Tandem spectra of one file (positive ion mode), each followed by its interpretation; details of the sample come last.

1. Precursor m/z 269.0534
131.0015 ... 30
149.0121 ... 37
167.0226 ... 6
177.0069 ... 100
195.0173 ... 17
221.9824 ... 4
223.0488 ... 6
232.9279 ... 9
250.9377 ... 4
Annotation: Likely metal adduct ion. Estimated probability 0.77. tR 0.5 min.

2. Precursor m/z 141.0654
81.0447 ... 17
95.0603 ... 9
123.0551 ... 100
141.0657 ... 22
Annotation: [M+H]+ of C6H8N2O2; best candidate, uncertain: imidazole propionate, O=C(O)CCc1c[nH]cn1. Class: Azoles. Estimated probability 0.53. tR 0.7 min.
Structure candidates for C6H8N2O2 [M+H]+, most likely first: 0.53 imidazole propionate, O=C(O)CCc1c[nH]cn1 | 0.05 2-(1,2-dihydropyrazin-2-yl)acetic acid, O=C(O)CC1C=NC=CN1 | 0.42 other
Peak formulas, by exact mass: m/z 141.0657 C6H9N2O2+ (precursor) | m/z 123.0551 C6H7N2O+ (H2O lost) | m/z 95.0603 C5H7N2+ (CH2O2 lost) | m/z 81.0447 C4H5N2+ (C2H4O2 lost)

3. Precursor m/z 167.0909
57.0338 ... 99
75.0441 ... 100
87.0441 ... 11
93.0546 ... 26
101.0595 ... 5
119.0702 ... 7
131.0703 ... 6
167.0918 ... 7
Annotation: [M+H]+ of C6H14O5, probably Diglycerol, OCC(O)COCC(O)CO. Class: Glycerolipids. Estimated probability 0.74. tR 0.7 min.
Structure candidates for C6H14O5 [M+H]+, most likely first: 0.74 Diglycerol, OCC(O)COCC(O)CO | 0.26 other
Peak formulas, by exact mass: m/z 167.0918 C6H15O5+ (precursor) | m/z 131.0703 C6H11O3+ (2 H2O lost) | m/z 119.0702 C5H11O3+ (CH4O2 lost) | m/z 101.0595 C5H9O2+ (CH6O3 lost) | m/z 93.0546 C3H9O3+ (C3H6O2 lost) | m/z 87.0441 C4H7O2+ (C2H8O3 lost) | m/z 75.0441 C3H7O2+ (C3H8O3 lost) | m/z 57.0338 C3H5O+

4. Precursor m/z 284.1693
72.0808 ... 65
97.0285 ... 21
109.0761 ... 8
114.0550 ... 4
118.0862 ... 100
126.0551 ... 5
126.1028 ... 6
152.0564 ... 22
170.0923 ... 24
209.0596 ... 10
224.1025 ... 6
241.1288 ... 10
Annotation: Ion formula probably C11H26NO7+. The call may need more than this one scan. Estimated probability 0.71. tR 0.7 min.
Peak formulas, by exact mass: m/z 241.1288 C9H21O7+ (C2H5N lost) | m/z 97.0285 C5H5O2+

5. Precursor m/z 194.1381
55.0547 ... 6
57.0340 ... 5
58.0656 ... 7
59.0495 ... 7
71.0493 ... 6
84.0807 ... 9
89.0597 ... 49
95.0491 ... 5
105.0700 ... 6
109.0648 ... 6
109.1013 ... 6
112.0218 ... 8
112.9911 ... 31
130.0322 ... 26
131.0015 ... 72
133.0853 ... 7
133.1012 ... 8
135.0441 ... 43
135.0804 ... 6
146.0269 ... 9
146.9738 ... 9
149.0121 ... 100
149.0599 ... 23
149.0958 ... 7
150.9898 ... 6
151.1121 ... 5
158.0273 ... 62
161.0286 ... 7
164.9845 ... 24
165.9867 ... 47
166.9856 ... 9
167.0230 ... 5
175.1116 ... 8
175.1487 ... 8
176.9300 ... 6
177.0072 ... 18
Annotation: Ion formula probably C8H20NO4+. This scan alone may not settle the call. Much of the strong signal is not assigned to this ion. tR 0.8 min.

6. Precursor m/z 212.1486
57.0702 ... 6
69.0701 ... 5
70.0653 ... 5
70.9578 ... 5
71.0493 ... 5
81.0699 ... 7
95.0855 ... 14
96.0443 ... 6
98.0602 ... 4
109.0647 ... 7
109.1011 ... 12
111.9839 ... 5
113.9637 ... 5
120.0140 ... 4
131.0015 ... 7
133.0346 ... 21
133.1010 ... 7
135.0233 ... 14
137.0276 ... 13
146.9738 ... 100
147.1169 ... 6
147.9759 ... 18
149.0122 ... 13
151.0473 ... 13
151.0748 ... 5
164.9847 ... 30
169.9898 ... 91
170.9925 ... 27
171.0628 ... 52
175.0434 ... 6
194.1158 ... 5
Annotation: Ion formula probably C8H22NO5+. Another ion of the same compound would help confirm this. Much of the strong signal is not assigned to this ion. tR 0.8 min.

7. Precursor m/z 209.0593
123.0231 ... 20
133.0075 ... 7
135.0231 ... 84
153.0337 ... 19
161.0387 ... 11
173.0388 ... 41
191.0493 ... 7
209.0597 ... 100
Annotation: Likely calcium adduct ion: CaC8H13N2O2+. This scan alone may not settle the call. Estimated probability 0.69. tR 0.8 min.

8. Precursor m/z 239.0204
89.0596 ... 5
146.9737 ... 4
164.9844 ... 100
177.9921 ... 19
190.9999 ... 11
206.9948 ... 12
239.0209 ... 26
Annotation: Likely iron adduct ion: FeC6H15O6+. Estimated probability 0.93. tR 0.9 min.

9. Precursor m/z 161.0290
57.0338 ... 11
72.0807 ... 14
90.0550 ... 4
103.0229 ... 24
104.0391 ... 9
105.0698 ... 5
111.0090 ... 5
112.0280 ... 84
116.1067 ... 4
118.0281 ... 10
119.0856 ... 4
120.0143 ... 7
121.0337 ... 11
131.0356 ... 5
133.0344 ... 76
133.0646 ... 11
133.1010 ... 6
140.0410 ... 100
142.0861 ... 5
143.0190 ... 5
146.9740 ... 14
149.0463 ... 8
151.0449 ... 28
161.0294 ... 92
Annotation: Likely magnesium adduct ion: MgC5H8NO2Na+. Estimated probability 0.67. tR 0.9 min.

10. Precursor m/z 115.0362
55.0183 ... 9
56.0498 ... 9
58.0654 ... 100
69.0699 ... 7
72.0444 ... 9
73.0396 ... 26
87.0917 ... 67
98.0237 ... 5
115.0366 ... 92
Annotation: Fragments with one fitting formula: 73.0396 C2H5N2O+. tR 0.9 min.

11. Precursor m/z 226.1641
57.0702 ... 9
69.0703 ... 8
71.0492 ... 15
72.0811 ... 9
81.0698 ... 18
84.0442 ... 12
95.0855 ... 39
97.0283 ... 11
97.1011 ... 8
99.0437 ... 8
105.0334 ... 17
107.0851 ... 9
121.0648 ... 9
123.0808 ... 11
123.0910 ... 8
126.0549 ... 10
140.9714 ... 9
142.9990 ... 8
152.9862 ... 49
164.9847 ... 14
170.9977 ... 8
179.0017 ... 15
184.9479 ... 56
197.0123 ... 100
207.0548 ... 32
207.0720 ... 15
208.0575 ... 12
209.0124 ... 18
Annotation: Fragments with one fitting formula: 123.0910 C7H11N2+, 97.1011 C7H13+, 95.0855 C7H11+, 81.0698 C6H9+, 72.0811 C4H10N+, 69.0703 C5H9+, 57.0702 C4H9+. tR 0.9 min.

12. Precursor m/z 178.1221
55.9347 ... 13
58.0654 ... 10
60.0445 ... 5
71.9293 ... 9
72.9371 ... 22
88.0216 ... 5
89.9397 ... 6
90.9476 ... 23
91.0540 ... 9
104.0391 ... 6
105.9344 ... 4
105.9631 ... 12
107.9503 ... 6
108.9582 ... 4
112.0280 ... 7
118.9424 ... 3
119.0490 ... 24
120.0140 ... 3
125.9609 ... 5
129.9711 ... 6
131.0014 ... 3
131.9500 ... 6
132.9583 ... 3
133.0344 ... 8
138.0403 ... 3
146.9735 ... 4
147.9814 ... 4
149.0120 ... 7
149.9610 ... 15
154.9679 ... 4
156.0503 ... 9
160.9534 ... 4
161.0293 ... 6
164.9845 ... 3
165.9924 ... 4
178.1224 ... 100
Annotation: Ion formula probably C11H16NO+. tR 0.9 min.

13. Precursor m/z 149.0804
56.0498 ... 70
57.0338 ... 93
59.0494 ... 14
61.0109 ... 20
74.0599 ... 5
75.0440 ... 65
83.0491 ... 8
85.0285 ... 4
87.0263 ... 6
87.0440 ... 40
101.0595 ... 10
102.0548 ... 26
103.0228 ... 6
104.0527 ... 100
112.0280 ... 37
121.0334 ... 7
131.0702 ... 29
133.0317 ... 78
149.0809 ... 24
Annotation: The ion is C6H13O4+. Much of the strong signal is not assigned to this ion. tR 0.9 min.

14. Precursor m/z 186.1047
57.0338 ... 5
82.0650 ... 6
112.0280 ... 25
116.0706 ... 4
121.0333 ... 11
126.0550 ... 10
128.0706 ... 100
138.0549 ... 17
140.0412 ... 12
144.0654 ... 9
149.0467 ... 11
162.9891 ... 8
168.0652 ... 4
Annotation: Fragments with one fitting formula: 82.0650 C5H8N+. tR 0.9 min.

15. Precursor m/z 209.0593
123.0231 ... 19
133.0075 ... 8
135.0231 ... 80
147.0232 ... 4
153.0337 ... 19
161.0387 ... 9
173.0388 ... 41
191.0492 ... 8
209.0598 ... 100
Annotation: Likely calcium adduct ion: CaC8H13N2O2+. This scan alone may not settle the call. Estimated probability 0.69. tR 0.9 min.

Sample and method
Species: Panthera pardus
Acquired on: Q Exactive
Study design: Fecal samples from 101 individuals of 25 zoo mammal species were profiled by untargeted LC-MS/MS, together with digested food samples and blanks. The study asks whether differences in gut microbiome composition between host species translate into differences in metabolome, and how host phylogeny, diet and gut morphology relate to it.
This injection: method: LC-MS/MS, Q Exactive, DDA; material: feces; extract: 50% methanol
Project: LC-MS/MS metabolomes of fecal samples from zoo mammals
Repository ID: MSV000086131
